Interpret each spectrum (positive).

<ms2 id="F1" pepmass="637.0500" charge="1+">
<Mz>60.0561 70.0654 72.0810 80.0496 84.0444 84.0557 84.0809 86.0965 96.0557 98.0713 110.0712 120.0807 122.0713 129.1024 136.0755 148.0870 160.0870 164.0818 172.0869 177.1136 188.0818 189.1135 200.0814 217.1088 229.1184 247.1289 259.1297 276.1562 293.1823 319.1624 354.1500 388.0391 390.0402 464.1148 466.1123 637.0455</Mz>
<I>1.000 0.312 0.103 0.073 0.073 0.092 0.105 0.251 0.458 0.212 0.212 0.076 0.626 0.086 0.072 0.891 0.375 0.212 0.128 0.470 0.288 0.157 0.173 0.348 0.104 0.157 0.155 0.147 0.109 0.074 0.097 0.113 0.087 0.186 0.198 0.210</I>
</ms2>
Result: Small ions: 129.1024 C6H13N2O+, 120.0807 C8H10N+, 110.0712 C5H8N3+, 86.0965 C5H12N+, 84.0809 C5H10N+, 84.0444 C4H6NO+, 80.0496 C5H6N+, 72.0810 C4H10N+, 70.0654 C4H8N+. Often a marker: 110.0712 (histidine immonium), 86.0965 (leucine or isoleucine immonium), 70.0654 (proline immonium); isomers are possible. It comes off at 2.3 min.

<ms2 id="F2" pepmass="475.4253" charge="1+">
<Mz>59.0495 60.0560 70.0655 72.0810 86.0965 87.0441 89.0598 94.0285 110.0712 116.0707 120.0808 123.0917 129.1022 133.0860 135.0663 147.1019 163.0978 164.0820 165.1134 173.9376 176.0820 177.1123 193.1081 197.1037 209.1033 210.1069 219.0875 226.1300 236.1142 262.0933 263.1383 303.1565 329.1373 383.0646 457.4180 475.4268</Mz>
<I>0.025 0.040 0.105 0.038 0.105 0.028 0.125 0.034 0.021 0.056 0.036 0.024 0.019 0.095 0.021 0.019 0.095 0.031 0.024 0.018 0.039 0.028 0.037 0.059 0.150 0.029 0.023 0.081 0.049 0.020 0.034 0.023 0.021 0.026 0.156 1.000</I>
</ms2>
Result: Small ions: 147.1019 C7H15O3+, 133.0860 C6H13O3+, 123.0917 C7H11N2+, 120.0808 C8H10N+, 116.0707 C5H10NO2+, 110.0712 C5H8N3+, 89.0598 C4H9O2+, 87.0441 C4H7O2+, 86.0965 C5H12N+, 72.0810 C4H10N+, 70.0655 C4H8N+, 59.0495 C3H7O+. Often a marker: 133.0860 (polyethylene glycol unit), 120.0808 (phenylalanine immonium), 89.0598 (polyethylene glycol unit); isomers are possible. It comes off at 2.3 min.

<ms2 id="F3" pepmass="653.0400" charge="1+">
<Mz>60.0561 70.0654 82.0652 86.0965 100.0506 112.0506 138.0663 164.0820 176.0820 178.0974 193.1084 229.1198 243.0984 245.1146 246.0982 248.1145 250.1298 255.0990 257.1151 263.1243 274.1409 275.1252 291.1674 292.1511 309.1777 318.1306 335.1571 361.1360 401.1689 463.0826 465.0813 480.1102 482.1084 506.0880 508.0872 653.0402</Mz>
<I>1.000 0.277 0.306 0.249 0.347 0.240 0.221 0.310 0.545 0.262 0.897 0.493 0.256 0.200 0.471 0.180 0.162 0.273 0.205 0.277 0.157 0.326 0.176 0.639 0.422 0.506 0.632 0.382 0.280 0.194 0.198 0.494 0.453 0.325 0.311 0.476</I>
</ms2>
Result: Small ions: 86.0965 C5H12N+, 82.0652 C5H8N+, 70.0654 C4H8N+. Often a marker: 86.0965 (leucine or isoleucine immonium), 70.0654 (proline immonium); isomers are possible. It comes off at 2.4 min.

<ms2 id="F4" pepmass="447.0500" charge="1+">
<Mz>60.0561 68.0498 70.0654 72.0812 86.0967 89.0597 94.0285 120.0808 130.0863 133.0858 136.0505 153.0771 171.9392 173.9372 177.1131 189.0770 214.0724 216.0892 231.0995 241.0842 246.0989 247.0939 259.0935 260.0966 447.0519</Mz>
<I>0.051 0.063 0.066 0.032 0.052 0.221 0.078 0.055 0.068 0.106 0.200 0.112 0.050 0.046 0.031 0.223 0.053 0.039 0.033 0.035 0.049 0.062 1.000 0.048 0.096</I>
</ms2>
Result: Small ions: 130.0863 C6H12NO2+, 120.0808 C8H10N+, 89.0597 C4H9O2+, 86.0967 C5H12N+, 70.0654 C4H8N+, 68.0498 C4H6N+. Often a marker: 89.0597 (polyethylene glycol unit); isomers are possible. It comes off at 2.4 min.

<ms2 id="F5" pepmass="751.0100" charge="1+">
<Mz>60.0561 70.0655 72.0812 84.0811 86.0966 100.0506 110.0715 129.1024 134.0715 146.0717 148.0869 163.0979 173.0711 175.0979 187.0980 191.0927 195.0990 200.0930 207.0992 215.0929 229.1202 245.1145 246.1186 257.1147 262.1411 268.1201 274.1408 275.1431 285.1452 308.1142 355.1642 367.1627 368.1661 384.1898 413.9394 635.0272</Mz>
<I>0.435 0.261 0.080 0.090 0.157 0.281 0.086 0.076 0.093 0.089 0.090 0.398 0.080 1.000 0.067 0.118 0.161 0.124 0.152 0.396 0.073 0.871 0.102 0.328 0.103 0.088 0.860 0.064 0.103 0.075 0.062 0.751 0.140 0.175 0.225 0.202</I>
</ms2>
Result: Small ions: 129.1024 C6H13N2O+, 86.0966 C5H12N+, 84.0811 C5H10N+, 72.0812 C4H10N+, 70.0655 C4H8N+. Often a marker: 86.0966 (leucine or isoleucine immonium), 70.0655 (proline immonium); isomers are possible. It comes off at 2.4 min.

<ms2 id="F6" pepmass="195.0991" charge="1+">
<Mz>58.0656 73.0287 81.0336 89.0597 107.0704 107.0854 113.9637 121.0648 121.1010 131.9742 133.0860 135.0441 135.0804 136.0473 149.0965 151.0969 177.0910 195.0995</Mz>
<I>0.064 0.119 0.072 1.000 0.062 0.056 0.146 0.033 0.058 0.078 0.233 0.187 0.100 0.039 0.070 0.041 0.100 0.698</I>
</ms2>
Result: Tentative composition C9H16NaO3+. The call may need more than this one scan. Estimated probability 0.72. It comes off at 2.4 min.
Assigned peaks: 73.0287 = C3H5O2+ | 81.0336 = C5H5O+ | 89.0597 = C4H9O2+ | 107.0704 = C4H11O3+ (loss of C5H5Na) | 107.0854 = C8H11+ (loss of CH5NaO3) | 121.1010 = C9H13+ (loss of H3NaO3) | 133.0860 = C6H13O3+ (loss of C3H3Na) | 135.0804 = C9H11O+ (loss of H5NaO2) | 195.0995 = precursor

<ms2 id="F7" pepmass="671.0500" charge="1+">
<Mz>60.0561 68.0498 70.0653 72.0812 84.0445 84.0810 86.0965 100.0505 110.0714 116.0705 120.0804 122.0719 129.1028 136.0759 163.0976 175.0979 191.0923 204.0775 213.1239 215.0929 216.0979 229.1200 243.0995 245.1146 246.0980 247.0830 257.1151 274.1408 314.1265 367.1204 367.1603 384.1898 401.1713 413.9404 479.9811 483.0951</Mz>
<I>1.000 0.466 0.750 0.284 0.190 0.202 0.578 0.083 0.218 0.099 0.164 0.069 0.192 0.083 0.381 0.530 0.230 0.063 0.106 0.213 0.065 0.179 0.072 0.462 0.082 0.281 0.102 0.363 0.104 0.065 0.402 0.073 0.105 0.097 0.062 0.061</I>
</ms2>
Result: Small ions: 136.0759 C8H10NO+, 129.1028 C6H13N2O+, 120.0804 C8H10N+, 116.0705 C5H10NO2+, 86.0965 C5H12N+, 84.0810 C5H10N+, 84.0445 C4H6NO+, 72.0812 C4H10N+, 70.0653 C4H8N+, 68.0498 C4H6N+. Often a marker: 120.0804 (phenylalanine immonium), 86.0965 (leucine or isoleucine immonium), 84.0810 (lysine or pipecolate immonium); isomers are possible. It comes off at 2.4 min.

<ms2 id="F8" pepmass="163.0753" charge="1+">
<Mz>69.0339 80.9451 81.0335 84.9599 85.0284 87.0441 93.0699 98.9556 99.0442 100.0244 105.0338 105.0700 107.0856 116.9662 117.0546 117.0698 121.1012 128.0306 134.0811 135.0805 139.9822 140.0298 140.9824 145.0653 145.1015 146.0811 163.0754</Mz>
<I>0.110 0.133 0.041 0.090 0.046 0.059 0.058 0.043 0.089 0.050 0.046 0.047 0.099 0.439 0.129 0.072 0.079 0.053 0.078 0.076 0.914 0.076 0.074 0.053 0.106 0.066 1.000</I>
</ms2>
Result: Tentative composition C10H11O2+. Much of the strong signal is not assigned to this ion. It comes off at 2.4 min.

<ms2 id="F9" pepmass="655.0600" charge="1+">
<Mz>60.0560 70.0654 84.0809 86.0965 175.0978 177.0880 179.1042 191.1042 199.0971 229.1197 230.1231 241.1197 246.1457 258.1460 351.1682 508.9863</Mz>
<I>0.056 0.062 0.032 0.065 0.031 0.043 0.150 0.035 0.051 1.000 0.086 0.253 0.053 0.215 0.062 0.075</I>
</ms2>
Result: Small ions: 86.0965 C5H12N+, 70.0654 C4H8N+. It comes off at 2.4 min.

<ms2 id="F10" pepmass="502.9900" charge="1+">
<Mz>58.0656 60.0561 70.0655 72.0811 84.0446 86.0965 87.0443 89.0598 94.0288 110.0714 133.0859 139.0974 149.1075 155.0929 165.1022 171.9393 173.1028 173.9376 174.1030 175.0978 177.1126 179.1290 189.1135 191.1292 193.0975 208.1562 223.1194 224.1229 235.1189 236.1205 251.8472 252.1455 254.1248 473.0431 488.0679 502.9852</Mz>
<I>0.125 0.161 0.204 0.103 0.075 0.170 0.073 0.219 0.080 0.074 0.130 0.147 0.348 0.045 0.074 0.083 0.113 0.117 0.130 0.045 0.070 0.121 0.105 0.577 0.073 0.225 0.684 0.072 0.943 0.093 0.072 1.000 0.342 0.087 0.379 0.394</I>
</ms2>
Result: Small ions: 173.1028 C6H13N4O2+, 149.1075 C9H13N2+, 139.0974 C6H11N4+, 94.0288 C5H4NO+, 89.0598 C4H9O2+, 87.0443 C4H7O2+, 86.0965 C5H12N+, 84.0446 C4H6NO+, 72.0811 C4H10N+, 70.0655 C4H8N+, 58.0656 C3H8N+. Often a marker: 89.0598 (polyethylene glycol unit), 86.0965 (leucine or isoleucine immonium), 70.0655 (proline immonium); isomers are possible. It comes off at 2.4 min.

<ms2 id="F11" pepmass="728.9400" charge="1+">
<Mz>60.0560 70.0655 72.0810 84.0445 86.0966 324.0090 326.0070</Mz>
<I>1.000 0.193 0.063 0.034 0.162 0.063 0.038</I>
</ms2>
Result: Small ions: 86.0966 C5H12N+, 72.0810 C4H10N+, 70.0655 C4H8N+. Often a marker: 86.0966 (leucine or isoleucine immonium), 70.0655 (proline immonium); isomers are possible. It comes off at 2.4 min.

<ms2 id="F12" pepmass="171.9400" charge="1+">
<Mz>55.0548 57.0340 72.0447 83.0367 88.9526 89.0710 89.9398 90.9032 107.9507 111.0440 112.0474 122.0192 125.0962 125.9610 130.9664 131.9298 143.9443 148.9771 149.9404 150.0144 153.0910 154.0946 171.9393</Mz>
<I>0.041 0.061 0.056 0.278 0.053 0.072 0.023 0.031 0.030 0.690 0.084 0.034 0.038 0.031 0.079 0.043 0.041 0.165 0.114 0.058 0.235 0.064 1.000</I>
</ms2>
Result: No confident match or formula. It comes off at 2.4 min.

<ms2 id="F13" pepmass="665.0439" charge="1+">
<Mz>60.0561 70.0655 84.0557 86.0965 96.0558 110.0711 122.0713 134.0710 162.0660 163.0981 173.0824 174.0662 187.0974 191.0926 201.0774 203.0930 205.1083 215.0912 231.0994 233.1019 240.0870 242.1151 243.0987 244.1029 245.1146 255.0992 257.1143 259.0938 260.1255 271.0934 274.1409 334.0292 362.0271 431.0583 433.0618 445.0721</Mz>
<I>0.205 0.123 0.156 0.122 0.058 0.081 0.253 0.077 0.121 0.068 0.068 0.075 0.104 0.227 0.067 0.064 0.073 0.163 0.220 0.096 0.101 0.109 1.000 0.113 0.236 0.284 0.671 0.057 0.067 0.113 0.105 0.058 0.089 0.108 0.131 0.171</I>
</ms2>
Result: Small ions: 134.0710 C7H8N3+, 122.0713 C6H8N3+, 110.0711 C5H8N3+, 86.0965 C5H12N+, 70.0655 C4H8N+. It comes off at 2.4 min.

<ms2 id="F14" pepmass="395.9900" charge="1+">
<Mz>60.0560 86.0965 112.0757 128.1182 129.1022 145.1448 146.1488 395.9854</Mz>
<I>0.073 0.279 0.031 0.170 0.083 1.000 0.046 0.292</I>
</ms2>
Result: Small ions: 145.1448 C6H17N4+, 128.1182 C6H14N3+, 86.0965 C5H12N+. Often a marker: 86.0965 (leucine or isoleucine immonium); isomers are possible. It comes off at 2.4 min.

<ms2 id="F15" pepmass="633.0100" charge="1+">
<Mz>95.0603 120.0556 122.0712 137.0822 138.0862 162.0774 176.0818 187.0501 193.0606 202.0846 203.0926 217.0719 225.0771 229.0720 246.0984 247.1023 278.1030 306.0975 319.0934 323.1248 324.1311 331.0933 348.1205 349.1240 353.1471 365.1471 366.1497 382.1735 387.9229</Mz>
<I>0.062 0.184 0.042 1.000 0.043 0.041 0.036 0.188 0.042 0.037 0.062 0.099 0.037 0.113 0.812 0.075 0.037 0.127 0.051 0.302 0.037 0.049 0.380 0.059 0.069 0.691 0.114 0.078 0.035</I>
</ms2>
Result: Small ions: 120.0556 C6H6N3+, 95.0603 C5H7N2+. It comes off at 2.4 min.

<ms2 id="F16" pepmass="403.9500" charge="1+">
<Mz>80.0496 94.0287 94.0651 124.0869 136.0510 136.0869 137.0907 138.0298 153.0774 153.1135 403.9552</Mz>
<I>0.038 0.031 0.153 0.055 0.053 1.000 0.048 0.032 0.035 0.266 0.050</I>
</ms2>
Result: Small ions: 153.1135 C7H13N4+, 124.0869 C6H10N3+, 94.0651 C6H8N+. It comes off at 2.5 min.

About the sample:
Source given for the study: environmental samples
MS platform: Q Exactive
Preparation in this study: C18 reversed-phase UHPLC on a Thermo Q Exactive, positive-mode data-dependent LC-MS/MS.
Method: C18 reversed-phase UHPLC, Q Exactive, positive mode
Title: EMP 500 Metabolomics
Tags: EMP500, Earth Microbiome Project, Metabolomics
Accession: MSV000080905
